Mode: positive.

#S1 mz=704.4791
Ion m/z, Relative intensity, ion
704.4781, 744, C33H70NO14+ precursor
687.4493, 62, 
185.1535, 1000, C11H21O2+ (*CCOC(=O)CCCCCCCC)
89.0597, 156, C4H9O2+ (*CCOCCO)
81.0699, 55, C6H9+
71.0856, 73, C5H11+ (*CCCCC)
57.0701, 77, C4H9+ (*CCCC)
Call: Likely CCCCCCCCC(=O)OCCOCCOCCOCCOCCOCCOCCOCCOCCOCCOCCOCCO (C33H66O14, [M+NH4]+). RT = 420 s.
Possible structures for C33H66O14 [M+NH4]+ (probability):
  CCCCCCCCC(=O)OCCOCCOCCOCCOCCOCCOCCOCCOCCOCCOCCOCCO (71%)
  something else (29%)

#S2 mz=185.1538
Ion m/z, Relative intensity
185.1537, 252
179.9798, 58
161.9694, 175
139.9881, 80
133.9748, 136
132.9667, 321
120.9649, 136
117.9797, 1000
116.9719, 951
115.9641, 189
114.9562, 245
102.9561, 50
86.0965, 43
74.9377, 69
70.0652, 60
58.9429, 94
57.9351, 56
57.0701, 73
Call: The ion is C11H21O2+. Possibly formed in the source. Much of the strong signal is not assigned to this ion. RT = 421 s

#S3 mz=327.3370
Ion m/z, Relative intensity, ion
327.3365, 1000, C20H43N2O+ precursor
310.3101, 562, C20H40NO+ (loss of NH3)
263.8926, 53, 
201.8074, 39, 
121.9004, 39, 
120.9912, 34, 
98.9840, 62, 
81.0697, 37, C6H9+
72.0808, 611, C4H10N+
71.0855, 65, C5H11+
57.0701, 92, C4H9+
Call: Likely palmitoylputrescine, CCCCCCCCCCCCCCCC(=O)NCCCCN or a close isomer (C20H42N2O, [M+H]+). Class: Fatty Acyls. RT = 428 s.
Possible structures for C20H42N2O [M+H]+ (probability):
  palmitoylputrescine, CCCCCCCCCCCCCCCC(=O)NCCCCN (72%)
  something else (28%)

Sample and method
Organism: Pseudomonas aeruginosa
Mass spectrometer: Q Exactive
Sample metadata: health: cystic fibrosis clinical isolate; material: culture; strain: isolate VVP10; extract: methanol; medium: Lysogeny Broth (LB)
Study: P aeruginosa specialized metabolome
